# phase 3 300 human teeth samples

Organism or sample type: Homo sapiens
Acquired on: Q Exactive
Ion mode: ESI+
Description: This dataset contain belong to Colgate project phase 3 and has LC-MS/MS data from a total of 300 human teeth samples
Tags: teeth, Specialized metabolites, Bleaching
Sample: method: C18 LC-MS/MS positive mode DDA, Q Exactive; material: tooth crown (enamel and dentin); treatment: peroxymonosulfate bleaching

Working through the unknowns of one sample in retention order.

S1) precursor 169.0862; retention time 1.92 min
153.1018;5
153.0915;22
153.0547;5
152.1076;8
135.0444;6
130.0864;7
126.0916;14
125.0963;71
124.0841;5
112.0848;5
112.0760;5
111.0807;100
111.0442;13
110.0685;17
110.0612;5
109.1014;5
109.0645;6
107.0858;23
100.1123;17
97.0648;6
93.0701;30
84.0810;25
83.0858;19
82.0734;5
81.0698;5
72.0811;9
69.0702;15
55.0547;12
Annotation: Mass differences fit CO2 to 125.0963, C3H2O3 to 83.0858. Fragments with one fitting formula: 153.0915 C9H13O2+, 125.0963 C8H13O+, 112.0760 C6H10NO+, 111.0807 C7H11O+, 111.0442 C6H7O2+, 109.0645 C7H9O+, 107.0858 C8H11+, 97.0648 C6H9O+, 93.0701 C7H9+, 83.0858 C6H11+, 81.0698 C6H9+, 69.0702 C5H9+, 55.0547 C4H7+. No formula scored well. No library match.

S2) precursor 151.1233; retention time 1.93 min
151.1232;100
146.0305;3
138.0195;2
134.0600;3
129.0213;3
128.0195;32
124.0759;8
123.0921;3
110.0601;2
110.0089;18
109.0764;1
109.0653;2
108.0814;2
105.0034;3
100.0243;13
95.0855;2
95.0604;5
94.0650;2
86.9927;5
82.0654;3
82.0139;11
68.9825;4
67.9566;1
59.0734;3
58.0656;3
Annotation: Best ion formula, uncertain: C9H15N2+. A better scan would help confirm this.

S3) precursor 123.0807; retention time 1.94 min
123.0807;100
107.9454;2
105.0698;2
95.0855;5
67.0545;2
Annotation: Likely formula C8H10O ([M+H]+, ion C8H11O+).
Structure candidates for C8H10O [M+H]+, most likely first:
2-Phenylethanol, OCCc1ccccc1: 13%
5-ethylidene-2-methylcyclopent-2-en-1-one, CC=C1CC=C(C)C1=O: 7%
1,6-dimethylbicyclo[3.1.0]hex-3-en-2-one, CC1C2C=CC(=O)C12C: 5%
other: 75%
Fragment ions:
105.0698: C8H9+
95.0855: C7H11+
67.0545: C5H7+

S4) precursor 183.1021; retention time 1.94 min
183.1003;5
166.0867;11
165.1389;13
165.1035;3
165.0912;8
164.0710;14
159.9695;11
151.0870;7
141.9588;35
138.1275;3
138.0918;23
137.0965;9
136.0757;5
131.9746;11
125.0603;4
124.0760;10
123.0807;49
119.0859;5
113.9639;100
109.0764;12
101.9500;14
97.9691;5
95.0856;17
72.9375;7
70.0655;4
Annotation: Likely formula C10H14O3 ([M+H]+, ion C10H15O3+). Some main peaks are unassigned, so the spectrum may be mixed.

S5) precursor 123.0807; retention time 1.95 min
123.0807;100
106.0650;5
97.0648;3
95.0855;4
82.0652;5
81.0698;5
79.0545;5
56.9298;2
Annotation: The ion is C8H11O+.
Structure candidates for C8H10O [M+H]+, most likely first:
oct-2-en-6-ynal, CC#CCCC=CC=O: 4%
4-methylbicyclo[2.2.1]hept-5-en-2-one, CC12C=CC(C1)C(=O)C2: 4%
3-cyclopent-3-en-1-ylidenepropanal, O=CCC=C1CC=CC1: 4%
other: 88%
Fragment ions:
97.0648: C6H9O+
95.0855: C7H11+
81.0698: C6H9+
79.0545: C6H7+

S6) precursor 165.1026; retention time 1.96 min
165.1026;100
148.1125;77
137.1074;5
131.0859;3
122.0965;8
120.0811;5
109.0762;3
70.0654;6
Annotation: Best ion formula, uncertain: C9H13N2O+.

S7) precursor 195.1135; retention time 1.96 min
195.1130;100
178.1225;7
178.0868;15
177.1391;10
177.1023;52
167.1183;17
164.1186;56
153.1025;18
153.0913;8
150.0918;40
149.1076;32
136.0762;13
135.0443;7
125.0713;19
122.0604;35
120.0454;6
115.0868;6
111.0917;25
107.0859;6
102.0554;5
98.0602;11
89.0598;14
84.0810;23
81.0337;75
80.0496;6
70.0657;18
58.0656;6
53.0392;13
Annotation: Likely formula C10H14N2O2 ([M+H]+, ion C10H15N2O2+).
Fragment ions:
195.1130: precursor
178.0868: C10H12NO2+
177.1023: C10H13N2O+
167.1183: C9H15N2O+
153.1025: C8H13N2O+
153.0913: C9H13O2+
150.0918: C9H12NO+
149.1076: C9H13N2+
136.0762: C8H10NO+
135.0443: C8H7O2+
125.0713: C6H9N2O+
122.0604: C7H8NO+
120.0454: C7H6NO+
115.0868: C5H11N2O+
111.0917: C6H11N2+
107.0859: C8H11+
102.0554: C4H8NO2+
98.0602: C5H8NO+
84.0810: C5H10N+
81.0337: C5H5O+
80.0496: C5H6N+
70.0657: C4H8N+
58.0656: C3H8N+
53.0392: C4H5+

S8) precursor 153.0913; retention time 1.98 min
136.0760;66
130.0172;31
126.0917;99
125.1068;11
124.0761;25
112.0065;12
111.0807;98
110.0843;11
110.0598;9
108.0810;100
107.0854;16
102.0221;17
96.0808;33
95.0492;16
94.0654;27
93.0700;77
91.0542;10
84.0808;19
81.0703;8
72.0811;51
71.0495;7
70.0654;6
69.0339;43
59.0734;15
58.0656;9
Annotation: Mass differences fit C2H2O to 111.0807, CH2O2 to 107.0854, C2H4O2 to 93.0700. Fragments with one fitting formula: 124.0761 C7H10NO+, 111.0807 C7H11O+, 110.0598 C6H8NO+, 108.0810 C7H10N+, 107.0854 C8H11+, 96.0808 C6H10N+, 95.0492 C6H7O+, 94.0654 C6H8N+, 93.0700 C7H9+, 91.0542 C7H7+, 84.0808 C5H10N+, 81.0703 C6H9+, 72.0811 C4H10N+, 71.0495 C4H7O+, 69.0339 C4H5O+, 58.0656 C3H8N+. Often a marker: 84.0808 (lysine or pipecolate immonium); isomers are possible. No formula scored well. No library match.
